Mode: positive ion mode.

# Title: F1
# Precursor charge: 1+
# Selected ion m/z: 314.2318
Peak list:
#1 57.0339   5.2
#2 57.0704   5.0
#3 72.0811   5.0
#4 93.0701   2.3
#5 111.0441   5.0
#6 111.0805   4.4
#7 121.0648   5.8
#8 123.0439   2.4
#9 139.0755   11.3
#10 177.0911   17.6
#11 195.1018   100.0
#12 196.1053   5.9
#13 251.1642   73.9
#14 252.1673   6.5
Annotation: Best ion formula, uncertain: C17H32NO4+. This scan alone may not settle the call. Much of the strong signal is not assigned to this ion. tR 183 s.

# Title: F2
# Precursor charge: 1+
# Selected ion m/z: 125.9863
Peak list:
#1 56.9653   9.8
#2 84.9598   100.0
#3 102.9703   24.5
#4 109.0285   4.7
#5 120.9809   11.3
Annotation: Probably not a sample metabolite as such: calcium adduct ion, CaC3H4NO2+. Estimated probability 0.65. tR 181 s.

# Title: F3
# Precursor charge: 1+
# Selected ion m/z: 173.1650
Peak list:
#1 56.9653   2.5
#2 57.0704   63.6 = C4H9+
#3 58.0737   2.1
#4 74.0967   14.2 = C4H12N+
#5 90.9033   7.3
#6 99.0032   2.9
#7 100.0757   7.0 = C5H10NO+
#8 100.1121   2.5
#9 117.0568   2.5
#10 117.1023   22.8 = C5H13N2O+
#11 122.0193   13.8
#12 130.1591   100.0 = C8H20N+
#13 131.1626   4.9
#14 131.9299   7.1
#15 132.0038   4.8
#16 149.9405   19.2
#17 150.0143   23.6
#18 156.1385   13.2 = C9H18NO+
#19 173.1650   95.6 = precursor
Annotation: [M+H]+ of C9H20N2O; best candidate, uncertain: 1,1-dibutylurea, CCCCN(CCCC)C(N)=O. Likely class: Organic carbonic acids and derivatives. Estimated probability 0.50. tR 180 s.
Chance of each structure for C9H20N2O [M+H]+: 1,1-dibutylurea, CCCCN(CCCC)C(N)=O, p=0.50; something else, p=0.50

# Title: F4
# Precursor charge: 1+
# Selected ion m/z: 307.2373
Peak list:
#1 57.0704   30.4 = C4H9+
#2 59.0498   2.2
#3 70.0655   3.0
#4 80.9479   6.9
#5 149.1077   6.1 = C9H13N2+
#6 150.1278   8.2 = C10H16N+
#7 176.1435   100.0 = C12H18N+
#8 177.1470   6.6
#9 207.1499   6.4 = C12H19N2O+
#10 219.1749   2.8
#11 243.0907   10.3
#12 261.0997   7.9
#13 265.0596   13.1
#14 266.0630   18.4
#15 266.1729   8.2
#16 307.2373   29.2 = precursor
Annotation: Best ion formula, uncertain: C18H31N2O2+. Estimated probability 0.65. tR 182 s.

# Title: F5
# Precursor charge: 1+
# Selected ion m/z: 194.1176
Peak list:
#1 56.9653   4.1
#2 57.0339   1.9
#3 58.0656   18.8 = C3H8N+
#4 81.0701   1.2
#5 89.0597   3.5
#6 97.9914   2.7
#7 107.0492   3.3 = C7H7O+
#8 108.0516   1.3
#9 111.0806   1.3
#10 116.0020   1.8
#11 117.0567   7.3 = C8H7N+•
#12 126.0618   2.1
#13 129.0663   1.2
#14 135.0441   54.0 = C8H7O2+
#15 135.1167   1.4
#16 136.0473   2.0
#17 139.1116   2.6 = C9H15O+
#18 167.1065   2.7 = C10H15O2+
#19 177.0914   1.2
#20 194.1176   100.0 = precursor
Annotation: Likely formula C11H16NO2 ([M]+, ion C11H16NO2+). Estimated probability 0.84. tR 181 s.
Chance of each structure for C11H16NO2 [M]+: (4-carboxyphenyl)methyl-trimethylazanium, C[N+](C)(C)Cc1ccc(C(=O)O)cc1, p=0.57; (3-carboxyphenyl)methyl-trimethylazanium, C[N+](C)(C)Cc1cccc(C(=O)O)c1, p=0.06; something else, p=0.37

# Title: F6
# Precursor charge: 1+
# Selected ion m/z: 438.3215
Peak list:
#1 80.9481   1.6
#2 85.0649   3.9 = C5H9O+
#3 102.0913   1.6
#4 123.1168   3.6 = C9H15+
#5 195.1382   10.1 = C12H19O2+
#6 298.2009   30.5 = C16H28NO4+
#7 338.2326   78.5 = C19H32NO4+
#8 339.2359   5.7
#9 438.3217   100.0 = precursor
Annotation: Best ion formula, uncertain: C25H44NO5+. This scan alone may not settle the call. Estimated probability 0.80. tR 182 s.

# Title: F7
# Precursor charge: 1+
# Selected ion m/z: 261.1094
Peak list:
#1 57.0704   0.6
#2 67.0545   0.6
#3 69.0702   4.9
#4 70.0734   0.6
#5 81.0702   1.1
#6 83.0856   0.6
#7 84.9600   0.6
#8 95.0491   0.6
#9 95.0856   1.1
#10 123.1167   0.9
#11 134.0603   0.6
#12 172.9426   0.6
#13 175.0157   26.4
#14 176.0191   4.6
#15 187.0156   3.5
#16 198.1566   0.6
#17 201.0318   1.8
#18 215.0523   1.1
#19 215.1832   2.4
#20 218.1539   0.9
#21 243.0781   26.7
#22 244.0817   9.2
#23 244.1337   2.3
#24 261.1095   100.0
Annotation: Best ion formula, uncertain: C13H18NaO4+. This scan alone may not settle the call. tR 182 s.

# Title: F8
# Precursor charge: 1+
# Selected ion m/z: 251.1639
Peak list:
#1 57.0340   23.4 = C3H5O+
#2 57.0704   18.0 = C4H9+
#3 83.0493   2.6
#4 93.0699   9.1 = C7H9+
#5 111.0442   13.2 = C6H7O2+
#6 111.0805   17.9 = C7H11O+
#7 121.0649   20.7 = C8H9O+
#8 123.0441   9.8 = C7H7O2+
#9 129.0547   2.5
#10 131.0856   2.9
#11 135.0806   2.1
#12 139.0755   31.8 = C8H11O2+
#13 149.0963   6.5 = C10H13O+
#14 177.0911   51.8 = C11H13O2+
#15 178.0944   3.1
#16 195.1018   100.0 = C11H15O3+
#17 196.1051   4.8
#18 251.1639   6.3 = precursor
Annotation: Likely formula C15H22O3 ([M+H]+, ion C15H23O3+). Estimated probability 0.87. tR 182 s.

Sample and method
Source given for the study: environmental samples
Acquired on: Q Exactive
Preparation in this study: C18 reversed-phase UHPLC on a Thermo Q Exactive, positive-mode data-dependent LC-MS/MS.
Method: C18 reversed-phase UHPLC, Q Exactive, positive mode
Project: EMP 500 Metabolomics
